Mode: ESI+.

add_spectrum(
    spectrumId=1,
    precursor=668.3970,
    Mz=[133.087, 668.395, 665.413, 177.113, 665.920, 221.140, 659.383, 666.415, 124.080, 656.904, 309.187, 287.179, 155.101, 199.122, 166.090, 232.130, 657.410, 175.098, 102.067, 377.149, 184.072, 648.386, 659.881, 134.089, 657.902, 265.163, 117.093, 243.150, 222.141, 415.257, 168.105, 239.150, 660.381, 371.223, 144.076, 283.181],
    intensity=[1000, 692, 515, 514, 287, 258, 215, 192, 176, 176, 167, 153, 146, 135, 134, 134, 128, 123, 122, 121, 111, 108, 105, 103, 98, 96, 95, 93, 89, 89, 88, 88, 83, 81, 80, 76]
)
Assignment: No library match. Formula: undetermined. Low-mass fragments fit 133.087 C6H13O3+. Eluted at 254 s.

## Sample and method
Species: Homo sapiens
Instrument: maXis
Study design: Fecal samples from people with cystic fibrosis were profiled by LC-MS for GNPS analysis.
Material: feces
Clinical group: cystic fibrosis
Project: CF Fecal study
Tags: cystic fibrosis, fecal
